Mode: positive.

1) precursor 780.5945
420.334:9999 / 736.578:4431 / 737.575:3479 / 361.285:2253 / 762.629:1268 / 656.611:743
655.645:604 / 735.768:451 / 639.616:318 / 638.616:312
Tentative composition C45H83NO7P+. A better scan would help confirm this. Elutes at 23.3 min.

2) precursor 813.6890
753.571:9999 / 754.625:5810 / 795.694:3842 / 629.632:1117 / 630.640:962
Tentative composition C47H94N2O6P+. A better scan would help confirm this. Some main peaks are unassigned, so the spectrum may be mixed. Elutes at 23.4 min.

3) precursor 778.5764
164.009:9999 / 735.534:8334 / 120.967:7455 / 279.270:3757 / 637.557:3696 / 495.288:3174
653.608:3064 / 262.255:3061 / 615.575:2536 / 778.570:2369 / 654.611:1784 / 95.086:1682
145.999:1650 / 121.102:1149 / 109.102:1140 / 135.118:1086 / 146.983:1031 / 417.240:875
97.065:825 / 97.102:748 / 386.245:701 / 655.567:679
C43H82NNaO7P+; most likely C43H82NO7P as [M+Na]+. No structure assigned. Likely class: Glycerophospholipids. (p = 0.78). Elutes at 23.4 min.
Assigned peaks: 778.570: C43H82NNaO7P+ (precursor); 735.534: C41H77NaO7P+; 655.567: C41H76NaO4+; 615.575: C41H75O3+; 495.288: C25H45NaO6P+; 417.240: C19H39NaO6P+; 386.245: C18H38NNaO4P+; 279.270: C19H35O+; 262.255: C18H32N+; 164.009: C2H8NNaO4P+; 146.983: C2H5NaO4P+; 145.999: C2H6NNaO3P+; 135.118: C10H15+; 121.102: C9H13+; 109.102: C8H13+; 97.102: C7H13+; 97.065: C6H9O+; 95.086: C7H11+

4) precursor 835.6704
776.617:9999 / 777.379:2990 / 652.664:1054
Composition C47H93N2NaO6P+; not identified further. A better scan would help confirm this. Elutes at 23.4 min.

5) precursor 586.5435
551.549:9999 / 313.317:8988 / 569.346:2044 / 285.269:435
Composition C35H72NO5+; not identified further. A better scan would help confirm this. Some main peaks are unassigned, so the spectrum may be mixed. Elutes at 23.4 min.

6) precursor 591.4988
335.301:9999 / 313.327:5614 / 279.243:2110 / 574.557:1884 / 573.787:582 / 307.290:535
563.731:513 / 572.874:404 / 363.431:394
Composition C35H68NaO5+; not identified further. Another ion of the same compound would help confirm this. Elutes at 23.4 min.

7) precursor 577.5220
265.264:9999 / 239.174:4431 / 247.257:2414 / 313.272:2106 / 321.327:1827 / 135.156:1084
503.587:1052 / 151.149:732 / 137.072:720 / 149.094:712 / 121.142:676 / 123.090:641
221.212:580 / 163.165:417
Composition C37H69O4+; not identified further. A better scan would help confirm this. Some main peaks are unassigned, so the spectrum may be mixed. Elutes at 23.4 min.

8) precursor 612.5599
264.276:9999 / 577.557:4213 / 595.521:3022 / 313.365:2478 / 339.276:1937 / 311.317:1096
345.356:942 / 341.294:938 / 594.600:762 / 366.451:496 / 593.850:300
Composition C37H74NO5+; not identified further. A better scan would help confirm this. Some main peaks are unassigned, so the spectrum may be mixed. Elutes at 23.6 min.

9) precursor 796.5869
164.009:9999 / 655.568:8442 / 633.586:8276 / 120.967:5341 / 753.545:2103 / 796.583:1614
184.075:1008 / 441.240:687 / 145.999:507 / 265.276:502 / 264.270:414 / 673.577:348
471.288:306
Tentative composition C43H84NNaO8P+. Likely class: Glycerophospholipids. (p = 0.71). Elutes at 23.6 min.
Assigned peaks: 796.583: C43H84NNaO8P+ (precursor); 753.545: C41H79NaO8P+; 655.568: C41H76NaO4+; 633.586: C41H77O4+; 441.240: C21H39NaO6P+; 264.270: C18H34N+; 164.009: C2H8NNaO4P+; 145.999: C2H6NNaO3P+

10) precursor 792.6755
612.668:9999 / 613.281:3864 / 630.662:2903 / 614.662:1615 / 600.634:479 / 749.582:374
Composition C48H90NO7+; not identified further. A better scan would help confirm this. Elutes at 23.7 min.

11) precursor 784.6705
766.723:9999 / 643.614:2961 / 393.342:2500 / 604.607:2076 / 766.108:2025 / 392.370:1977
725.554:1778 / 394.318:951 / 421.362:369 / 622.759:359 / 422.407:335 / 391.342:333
Tentative composition C46H90NO8+. Some main peaks are unassigned, so the spectrum may be mixed. Elutes at 23.7 min.

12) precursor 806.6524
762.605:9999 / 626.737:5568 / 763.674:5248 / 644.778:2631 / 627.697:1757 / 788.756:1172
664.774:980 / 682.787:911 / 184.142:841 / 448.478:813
Tentative composition C46H89NNaO8+. Another ion of the same compound would help confirm this. Elutes at 23.7 min.

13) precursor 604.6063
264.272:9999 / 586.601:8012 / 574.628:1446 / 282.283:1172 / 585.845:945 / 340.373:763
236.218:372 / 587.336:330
Tentative composition C40H78NO2+. Some main peaks are unassigned, so the spectrum may be mixed. Elutes at 23.7 min.

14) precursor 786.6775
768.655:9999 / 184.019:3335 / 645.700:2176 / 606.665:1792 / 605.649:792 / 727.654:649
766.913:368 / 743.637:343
Tentative composition C46H90NO8+. What was isolated is the M+2 isotope of that ion. Elutes at 23.8 min.

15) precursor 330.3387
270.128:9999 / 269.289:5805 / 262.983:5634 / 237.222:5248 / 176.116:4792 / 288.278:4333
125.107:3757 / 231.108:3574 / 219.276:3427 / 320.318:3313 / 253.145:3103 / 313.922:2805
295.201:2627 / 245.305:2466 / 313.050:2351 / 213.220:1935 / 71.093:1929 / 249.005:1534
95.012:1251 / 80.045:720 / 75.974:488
Tentative composition C20H44NO2+. Some main peaks are unassigned, so the spectrum may be mixed. Elutes at 23.8 min.

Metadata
Sample origin: Homo sapiens
MS platform: LTQ Orbitrap Velos
Sample metadata: strain: HEK293T; material: cells; time: 48 h; treatment: viral protein NSP10 plasmid
Dataset: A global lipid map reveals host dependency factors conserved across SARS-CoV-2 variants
